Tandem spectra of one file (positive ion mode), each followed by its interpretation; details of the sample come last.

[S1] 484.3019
(484.303;100) <C24H42N3O7+ precursor>
(461.732;8)
(438.297;17) <C23H40N3O5+ (CH2O2 lost)>
(434.210;7)
(426.965;7)
(220.052;6) <C15H8O2+•>
(202.866;7)
(156.077;22) <C6H10N3O2+>
(110.072;35) <C5H8N3+>
(102.055;7) <C4H8NO2+>
(86.097;14) <C5H12N+>
(83.086;9) <C6H11+>
(72.082;7) <C4H10N+>
(70.066;12) <C4H8N+>
Likely formula C24H41N3O7 ([M+H]+, ion C24H42N3O7+). A better scan would help confirm this. (p = 0.77). Retention 3.1 min.

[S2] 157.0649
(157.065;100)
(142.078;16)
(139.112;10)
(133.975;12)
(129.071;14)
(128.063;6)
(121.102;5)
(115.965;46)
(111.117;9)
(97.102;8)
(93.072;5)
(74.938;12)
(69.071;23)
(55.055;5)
The ion is C11H9O+. Possibly formed in the source. Retention 3.3 min.

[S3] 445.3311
(445.331;37) <C28H45O4+ precursor>
(317.247;41)
(299.237;100) <C21H31O+>
(281.226;41)
(219.174;13) <C15H23O+>
(163.149;16) <C12H19+>
(149.132;22) <C11H17+>
(149.096;34) <C10H13O+>
(137.060;13) <C8H9O2+>
(123.044;16) <C7H7O2+>
(109.102;16) <C8H13+>
(107.086;13) <C8H11+>
(95.086;15) <C7H11+>
(81.071;15) <C6H9+>
Likely formula C28H44O4 ([M+H]+, ion C28H45O4+). (p = 0.79). Retention 3.3 min.

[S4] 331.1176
(313.107;7)
(295.097;6) <C18H15O4+ (2 H2O lost)>
(277.086;9) <C18H13O3+ (3 H2O lost)>
(249.090;4)
(209.081;12) <C11H13O4+>
(191.071;6) <C11H11O3+>
(163.075;4) <C10H11O2+>
(149.060;18) <C9H9O2+>
(131.049;5) <C9H7O+>
(123.044;100) <C7H7O2+>
Tentatively 3,4-bis[(3,4-dihydroxyphenyl)methyl]oxolan-2-one, O=C1OCC(Cc2ccc(O)c(O)c2)C1Cc1ccc(O)c(O)c1 (C18H18O6, [M+H]+). Likely class: Furanoid lignans. (p = 0.54). Retention 3.0 min.
Candidates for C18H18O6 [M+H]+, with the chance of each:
  0.54 3,4-bis[(3,4-dihydroxyphenyl)methyl]oxolan-2-one, O=C1OCC(Cc2ccc(O)c(O)c2)C1Cc1ccc(O)c(O)c1
  0.06 4,4-bis[(3,4-dihydroxyphenyl)methyl]oxolan-2-one, O=C1CC(Cc2ccc(O)c(O)c2)(Cc2ccc(O)c(O)c2)CO1
  0.40 none of these

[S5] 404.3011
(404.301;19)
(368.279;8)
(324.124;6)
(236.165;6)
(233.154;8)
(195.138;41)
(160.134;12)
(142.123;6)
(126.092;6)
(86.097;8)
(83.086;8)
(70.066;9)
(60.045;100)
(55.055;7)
Small ions: 160.134 C8H18NO2+, 142.123 C8H16NO+, 126.092 C7H12NO+, 86.097 C5H12N+, 83.086 C6H11+, 70.066 C4H8N+. Retention 3.1 min.

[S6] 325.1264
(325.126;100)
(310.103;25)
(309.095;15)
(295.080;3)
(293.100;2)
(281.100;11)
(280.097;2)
Candidate ion formulas, none certain: C14H22NaO7+ (score 0.09, explains 88%). Retention 3.1 min.

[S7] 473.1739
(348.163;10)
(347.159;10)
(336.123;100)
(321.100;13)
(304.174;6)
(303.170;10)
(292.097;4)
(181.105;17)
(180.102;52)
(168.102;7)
Candidate ion formulas, none certain: C24H29N2O6S+ (score 0.63, explains 95%). The first would be C24H28N2O6S as [M+H]+. Under C24H29N2O6S+: main product ions: 348.163 C19H26NO3S+, 347.159 C22H23N2S+, 336.123 C20H18NO4+, 304.174 C18H26NOS+, 303.170 C17H23N2O3+, 292.097 C18H14NO3+, 180.102 C10H14NO2+, 168.102 C9H14NO2+. Retention 3.4 min.

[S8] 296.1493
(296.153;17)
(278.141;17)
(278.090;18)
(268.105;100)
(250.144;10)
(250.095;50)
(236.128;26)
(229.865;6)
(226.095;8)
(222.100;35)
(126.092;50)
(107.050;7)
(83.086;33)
Ion formula probably C15H22NO5+. Retention 3.0 min.

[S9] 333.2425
(333.244;21) <C21H33O3+ precursor>
(315.232;48) <C21H31O2+ (H2O lost)>
(297.221;100)
(279.211;35) <C21H27+ (3 H2O lost)>
(223.148;11)
(209.104;22)
(173.132;15) <C13H17+>
(159.117;15) <C12H15+>
(147.117;15) <C11H15+>
(145.102;13) <C11H13+>
(107.086;14) <C8H11+>
(105.070;13) <C8H9+>
(95.086;13) <C7H11+>
(85.065;25) <C5H9O+>
The ion is C21H33O3+. (p = 1.00). Retention 3.3 min.

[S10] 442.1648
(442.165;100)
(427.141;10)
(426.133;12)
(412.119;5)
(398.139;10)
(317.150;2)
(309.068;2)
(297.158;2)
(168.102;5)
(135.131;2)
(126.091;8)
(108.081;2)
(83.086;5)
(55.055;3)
Small ions: 126.091 C7H12NO+, 108.081 C7H10N+, 83.086 C6H11+. Candidate ion formulas, none certain: C19H28N3O7S+ (score 0.20, explains 81%). Retention 3.7 min.

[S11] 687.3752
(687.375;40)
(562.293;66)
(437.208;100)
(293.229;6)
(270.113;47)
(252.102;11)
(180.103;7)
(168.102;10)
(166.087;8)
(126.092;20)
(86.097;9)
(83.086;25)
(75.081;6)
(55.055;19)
Small ions: 126.092 C7H12NO+, 86.097 C5H12N+, 83.086 C6H11+, 75.081 C4H11O+. Retention 3.5 min.

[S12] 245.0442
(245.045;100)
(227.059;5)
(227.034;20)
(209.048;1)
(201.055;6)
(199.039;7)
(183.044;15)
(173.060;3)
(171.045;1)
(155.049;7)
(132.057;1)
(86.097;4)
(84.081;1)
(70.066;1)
Neutral losses: H2O to 227.034, CO2 to 201.055, CH2O2 to 199.039. Small ions: 84.081 C5H10N+. Retention 2.9 min.

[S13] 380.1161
(380.116;100) <C18H22NO6S+ precursor>
(362.106;6) <C18H20NO5S+ (H2O lost)>
(334.110;11)
(252.070;5) <C12H14NO3S+>
(224.073;6)
(149.060;96) <C9H9O2+>
(146.027;16) <C5H8NO2S+>
(131.049;52) <C9H7O+>
(128.017;6) <C5H6NOS+>
(126.092;5) <C7H12NO+>
(111.044;68) <C6H7O2+>
(105.070;12) <C8H9+>
(83.086;5) <C6H11+>
(72.081;5) <C4H10N+>
Ion formula probably C18H22NO6S+. (p = 0.76). Retention 3.4 min.

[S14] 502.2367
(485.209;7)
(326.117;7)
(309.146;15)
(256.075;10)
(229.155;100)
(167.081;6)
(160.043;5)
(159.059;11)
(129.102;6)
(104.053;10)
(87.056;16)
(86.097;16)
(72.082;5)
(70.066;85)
Candidate ion formulas, none certain: C26H36N3O5S+ (score 0.78, explains 84%). Under C26H36N3O5S+: fragment formulas: 326.117 C14H20N3O4S+, 309.146 C15H21N2O5+, 229.155 C11H21N2O3+, 167.081 C8H11N2O2+, 160.043 C6H10NO2S+, 159.059 C6H11N2OS+, 129.102 C6H13N2O+, 104.053 C4H10NS+, 87.056 C3H7N2O+, 86.097 C5H12N+, 72.082 C4H10N+, 70.066 C4H8N+. Retention 2.9 min.

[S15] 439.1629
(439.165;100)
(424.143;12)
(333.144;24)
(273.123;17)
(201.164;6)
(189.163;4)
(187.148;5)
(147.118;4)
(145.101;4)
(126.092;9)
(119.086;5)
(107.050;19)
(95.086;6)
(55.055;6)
Small ions: 145.101 C11H13+, 126.092 C7H12NO+, 119.086 C9H11+, 107.050 C7H7O+, 95.086 C7H11+. Retention 3.5 min.

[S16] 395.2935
(395.294;100) <C27H39O2+ precursor>
(325.216;13) <C22H29O2+ (C5H10 lost)>
(285.184;8)
(271.121;16)
(249.164;7) <C19H21+>
(187.148;8) <C14H19+>
(171.116;9) <C13H15+>
(157.101;9) <C12H13+>
(149.133;11) <C11H17+>
(147.117;8) <C11H15+>
(133.101;8) <C10H13+>
(121.101;10) <C9H13+>
(119.086;9) <C9H11+>
(95.086;12) <C7H11+>
Ion formula probably C27H39O2+. A better scan would help confirm this. (p = 0.79). Retention 3.4 min.
Candidates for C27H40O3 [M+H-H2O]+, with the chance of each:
  0.18 Calcipotriol, C=C1C(=CC=C2CCCC3(C)C2CCC3C(C)C=CC(O)C2CC2)CC(O)CC1O
  0.82 none of these

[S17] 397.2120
(397.212;8) <C23H29N2O4+ precursor>
(291.170;37) <C16H23N2O3+>
(273.160;9) <C16H21N2O2+>
(272.128;52) <C16H18NO3+>
(258.113;13) <C15H16NO3+>
(231.149;12) <C14H19N2O+>
(166.086;100) <C9H12NO2+>
(152.071;6) <C8H10NO2+>
(138.091;6) <C8H12NO+>
(126.091;7) <C7H12NO+>
(107.050;33) <C7H7O+>
(83.086;4) <C6H11+>
Ion formula probably C23H29N2O4+. (p = 0.61). Retention 3.3 min.

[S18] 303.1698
(303.169;15) <C17H23N2O3+ precursor>
(285.122;9)
(261.160;7) <C15H21N2O2+ (C2H2O lost)>
(257.129;7) <C15H17N2O2+ (C2H6O lost)>
(243.112;6)
(233.166;5) <C14H21N2O+ (C3H2O2 lost)>
(180.102;100) <C10H14NO2+>
(126.092;4) <C7H12NO+>
(124.076;26) <C7H10NO+>
(108.081;5) <C7H10N+>
(84.082;5) <C5H10N+>
Ion formula probably C17H23N2O3+. (p = 0.53). Retention 2.9 min.

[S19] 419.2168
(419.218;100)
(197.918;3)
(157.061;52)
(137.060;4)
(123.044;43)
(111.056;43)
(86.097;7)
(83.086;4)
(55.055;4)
Small ions: 157.061 C6H9N2O3+, 123.044 C7H7O2+, 111.056 C5H7N2O+, 86.097 C5H12N+, 83.086 C6H11+, 55.055 C4H7+. Candidate ion formulas, none certain: C22H31N2O6+ (score 0.14, explains 95%). Retention 3.1 min.

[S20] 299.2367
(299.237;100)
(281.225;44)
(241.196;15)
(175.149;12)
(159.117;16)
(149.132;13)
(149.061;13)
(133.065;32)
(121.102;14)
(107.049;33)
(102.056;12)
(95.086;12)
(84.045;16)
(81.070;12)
Small ions: 159.117 C12H15+, 121.102 C9H13+, 107.049 C7H7O+, 95.086 C7H11+, 84.045 C4H6NO+, 81.070 C6H9+. Often a marker: 84.045 (glutamate or glutamine fragment); isomers are possible. Retention 3.2 min.

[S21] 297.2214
(297.221;100) <C21H29O+ precursor>
(279.211;28) <C21H27+ (H2O lost)>
(274.020;12)
(241.158;10)
(239.179;11) <C18H23+ (C3H6O lost)>
(223.148;11) <C17H19+ (C4H10O lost)>
(197.133;10) <C15H17+>
(173.133;8) <C13H17+>
(171.117;10) <C13H15+>
(159.117;10) <C12H15+>
(157.101;10) <C12H13+>
(149.060;24)
(133.065;19) <C9H9O+>
(85.065;23) <C5H9O+>
Ion formula probably C21H29O+. (p = 0.84). Retention 3.3 min.

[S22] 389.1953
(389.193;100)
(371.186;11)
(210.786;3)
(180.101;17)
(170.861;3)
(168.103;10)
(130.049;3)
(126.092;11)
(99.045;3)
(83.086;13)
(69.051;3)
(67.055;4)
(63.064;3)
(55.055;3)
Neutral losses: H2O to 371.186. Small ions: 168.103 C9H14NO2+, 126.092 C7H12NO+, 99.045 C5H7O2+. Retention 3.5 min.

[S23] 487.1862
(487.187;100) <C28H27N2O6+ precursor>
(472.163;2) <C27H24N2O6+•>
(443.197;13) <C27H27N2O4+ (CO2 lost)>
(428.173;2) <C26H24N2O4+•>
(427.166;4) <C26H23N2O4+ (C2H4O2 lost)>
(413.149;13)
(412.141;3)
(411.172;2) <C26H23N2O3+ (C2H4O3 lost)>
(336.123;4)
(323.115;9) <C19H17NO4+•>
(322.107;4)
(309.101;2) <C18H15NO4+•>
(308.092;3) <C18H14NO4+>
(295.085;2) <C17H13NO4+•>
Ion formula probably C28H27N2O6+. (p = 0.53). Retention 3.4 min.

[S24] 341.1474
(341.148;100) <C17H22N2NaO4+ precursor>
(329.030;2)
(313.153;3) <C16H22N2NaO3+ (CO lost)>
(219.746;2)
(219.066;2) <C12H11O4+>
(217.071;51) <C10H12NNaO3+•>
(177.986;2)
(163.040;7) <C9H7O3+>
(147.066;4) <C6H11O4+>
(147.024;3)
(126.092;6) <C7H12NO+>
(123.044;4) <C7H7O2+>
(83.086;5) <C6H11+>
(55.055;3) <C4H7+>
Ion formula probably C17H22N2NaO4+. A better scan would help confirm this. (p = 0.77). Retention 3.2 min.

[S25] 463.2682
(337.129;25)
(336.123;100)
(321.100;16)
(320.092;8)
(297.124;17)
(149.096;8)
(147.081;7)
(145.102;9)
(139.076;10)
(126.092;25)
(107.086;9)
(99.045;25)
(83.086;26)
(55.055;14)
The ion is C26H39O7+. A better scan would help confirm this. Retention 3.6 min.

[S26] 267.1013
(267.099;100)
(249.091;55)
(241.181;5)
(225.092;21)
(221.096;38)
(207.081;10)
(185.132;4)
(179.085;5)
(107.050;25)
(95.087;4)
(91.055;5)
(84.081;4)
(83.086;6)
Neutral losses: H2O to 249.091, C2H2O to 225.092, CH2O2 to 221.096, C2H4O2 to 207.081. Small ions: 107.050 C7H7O+, 91.055 C7H7+, 84.081 C5H10N+, 83.086 C6H11+. Retention 3.1 min.

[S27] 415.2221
(397.209;5)
(291.171;12) <C16H23N2O3+>
(272.128;8) <C16H18NO3+>
(260.128;43) <C15H18NO3+>
(166.086;26) <C9H12NO2+>
(156.102;10) <C8H14NO2+>
(154.086;63) <C8H12NO2+>
(136.076;10) <C8H10NO+>
(126.092;7) <C7H12NO+>
(107.050;100) <C7H7O+>
(94.066;10) <C6H8N+>
Likely formula C23H30N2O5 ([M+H]+, ion C23H31N2O5+). (p = 0.81). Retention 3.4 min.

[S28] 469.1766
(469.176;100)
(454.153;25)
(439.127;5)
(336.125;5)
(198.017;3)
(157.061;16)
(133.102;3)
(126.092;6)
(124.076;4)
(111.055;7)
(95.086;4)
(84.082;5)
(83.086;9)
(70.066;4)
Small ions: 157.061 C6H9N2O3+, 133.102 C10H13+, 126.092 C7H12NO+, 124.076 C7H10NO+, 111.055 C5H7N2O+, 95.086 C7H11+, 84.082 C5H10N+, 83.086 C6H11+. Often a marker: 84.082 (lysine or pipecolate immonium); isomers are possible. Candidate ion formulas, none certain: C28H25N2O5+ (score 0.19, explains 78%). Retention 3.6 min.

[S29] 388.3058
(370.295;7)
(370.167;7)
(317.249;6) <C21H33O2+ (H9NO3 lost)>
(250.106;7)
(235.170;5)
(230.175;13) <C12H24NO3+>
(195.138;8) <C12H19O2+>
(177.055;6)
(133.065;18) <C9H9O+>
(126.092;5) <C7H12NO+>
(99.081;6) <C6H11O+>
(83.086;7) <C6H11+>
(81.034;4) <C5H5O+>
(60.045;100) <C2H6NO+>
Ion formula probably C21H42NO5+. (p = 0.52). Retention 3.3 min.
Candidates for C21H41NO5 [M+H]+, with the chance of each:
  0.36 Mycestericin F, CCCCCCC(=O)CCCCCCCCCCC(O)C(N)(CO)C(=O)O
  0.64 none of these

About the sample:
Source: Homo sapiens
Mass spectrometer: Q Exactive
Sample: clinical group: rheumatoid arthritis; treatment: anti-inflammatory diet; method: C18 reverse phase, ESI positive, Q Exactive; time: visit T3; extract: methanol-water (1:1); material: feces
Project: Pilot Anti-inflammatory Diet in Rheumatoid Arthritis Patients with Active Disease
